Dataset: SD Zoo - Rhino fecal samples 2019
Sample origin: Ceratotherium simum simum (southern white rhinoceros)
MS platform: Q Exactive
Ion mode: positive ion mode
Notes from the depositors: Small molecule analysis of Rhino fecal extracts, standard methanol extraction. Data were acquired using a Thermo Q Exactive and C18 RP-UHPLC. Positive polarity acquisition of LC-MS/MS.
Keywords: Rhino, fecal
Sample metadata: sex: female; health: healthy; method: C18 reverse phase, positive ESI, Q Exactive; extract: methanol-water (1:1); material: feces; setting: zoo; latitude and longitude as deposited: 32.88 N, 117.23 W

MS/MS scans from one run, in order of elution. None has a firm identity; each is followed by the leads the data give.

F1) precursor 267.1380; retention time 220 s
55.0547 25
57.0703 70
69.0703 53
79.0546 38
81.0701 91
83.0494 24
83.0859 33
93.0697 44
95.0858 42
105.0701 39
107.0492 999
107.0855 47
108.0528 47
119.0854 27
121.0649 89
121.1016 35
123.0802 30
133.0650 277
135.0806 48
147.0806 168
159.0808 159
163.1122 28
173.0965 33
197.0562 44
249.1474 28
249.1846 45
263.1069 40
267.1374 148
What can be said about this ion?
C18H19O2+; most likely C18H18O2 as [M+H]+. No structure assigned. Estimated probability 0.75.
Assigned peaks: 267.1374 C18H19O2+ precursor; 159.0808 C11H11O+; 147.0806 C10H11O+; 135.0806 C9H11O+; 133.0650 C9H9O+; 121.0649 C8H9O+; 107.0855 C8H11+; 107.0492 C7H7O+; 95.0858 C7H11+; 93.0697 C7H9+; 81.0701 C6H9+; 69.0703 C5H9+; 57.0703 C4H9+
Chance of each structure for C18H18O2 [M+H]+: 4b,5,6,10b,11,12-hexahydrochrysene-2,8-diol, Oc1ccc2c(c1)CCC1c3ccc(O)cc3CCC21 (0.08); Oc1ccc2c(c1)CCC1(C2)Cc2ccc(O)cc2C1 (0.05); Oc1ccc2c(c1)CC1(CC2)Cc2ccc(O)cc2C1 (0.04); other (0.83)

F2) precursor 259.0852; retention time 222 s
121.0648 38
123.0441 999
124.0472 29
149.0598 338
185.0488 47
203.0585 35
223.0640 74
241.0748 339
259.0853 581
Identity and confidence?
Likely metal adduct ion. A better scan would help confirm this. Estimated probability 0.89.

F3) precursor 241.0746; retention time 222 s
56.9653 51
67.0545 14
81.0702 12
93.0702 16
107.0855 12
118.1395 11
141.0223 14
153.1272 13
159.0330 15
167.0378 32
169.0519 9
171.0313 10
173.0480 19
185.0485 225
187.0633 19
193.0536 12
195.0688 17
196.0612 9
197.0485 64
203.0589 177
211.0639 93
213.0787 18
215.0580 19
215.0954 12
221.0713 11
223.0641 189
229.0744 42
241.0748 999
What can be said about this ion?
Neutral losses: H2O to 223.0641, CH2O to 211.0639. Fragments with one fitting formula: 107.0855 C8H11+, 93.0702 C7H9+, 81.0702 C6H9+, 67.0545 C5H7+.

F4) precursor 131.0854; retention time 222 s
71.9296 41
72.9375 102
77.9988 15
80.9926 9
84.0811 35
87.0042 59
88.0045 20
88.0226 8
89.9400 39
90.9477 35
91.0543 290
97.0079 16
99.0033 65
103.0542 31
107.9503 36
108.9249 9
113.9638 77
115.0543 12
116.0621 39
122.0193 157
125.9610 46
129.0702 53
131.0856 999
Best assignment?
Neutral losses: C2H4 to 103.0542. Fragments with one fitting formula: 129.0702 C10H9+, 103.0542 C8H7+, 91.0543 C7H7+. Often a marker: 91.0543 (benzyl or tropylium); isomers are possible.

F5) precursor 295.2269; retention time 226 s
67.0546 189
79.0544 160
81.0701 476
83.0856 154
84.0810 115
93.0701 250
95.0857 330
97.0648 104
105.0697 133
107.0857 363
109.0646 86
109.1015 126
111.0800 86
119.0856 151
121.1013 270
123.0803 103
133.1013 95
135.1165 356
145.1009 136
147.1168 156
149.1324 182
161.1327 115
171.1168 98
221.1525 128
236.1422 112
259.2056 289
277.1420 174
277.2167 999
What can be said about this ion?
Neutral losses: H2O to 277.2167, 2 H2O to 259.2056. Fragments with one fitting formula: 161.1327 C12H17+, 149.1324 C11H17+, 147.1168 C11H15+, 135.1165 C10H15+, 133.1013 C10H13+, 123.0803 C8H11O+, 121.1013 C9H13+, 119.0856 C9H11+, 109.1015 C8H13+, 109.0646 C7H9O+, 107.0857 C8H11+, 105.0697 C8H9+, 97.0648 C6H9O+, 95.0857 C7H11+, 93.0701 C7H9+, 84.0810 C5H10N+, 83.0856 C6H11+, 81.0701 C6H9+, 79.0544 C6H7+, 67.0546 C5H7+.

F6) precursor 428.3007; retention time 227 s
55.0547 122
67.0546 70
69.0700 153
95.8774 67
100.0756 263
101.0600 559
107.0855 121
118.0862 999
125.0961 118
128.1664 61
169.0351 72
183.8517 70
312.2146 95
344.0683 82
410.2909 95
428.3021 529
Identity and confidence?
Best ion formula, uncertain: C23H42NO6+. A better scan would help confirm this. Estimated probability 0.82.
Assigned peaks: 428.3021 C23H42NO6+ precursor; 410.2909 C23H40NO5+; 125.0961 C8H13O+; 118.0862 C5H12NO2+; 107.0855 C8H11+; 101.0600 C5H9O2+; 100.0756 C5H10NO+; 69.0700 C5H9+; 67.0546 C5H7+; 55.0547 C4H7+

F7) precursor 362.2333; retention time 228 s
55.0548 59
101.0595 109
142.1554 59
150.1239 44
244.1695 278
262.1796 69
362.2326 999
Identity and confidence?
Best ion formula, uncertain: C21H32NO4+. A better scan would help confirm this. Estimated probability 0.63.
Assigned peaks: 362.2326 C21H32NO4+ precursor; 262.1796 C16H24NO2+; 244.1695 C16H22NO+; 101.0595 C5H9O2+; 55.0548 C4H7+

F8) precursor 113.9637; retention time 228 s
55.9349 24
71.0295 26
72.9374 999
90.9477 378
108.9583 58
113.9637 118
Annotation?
Probably not a sample metabolite as such: iron adduct ion, FeC2H4NO+. Estimated probability 0.97.
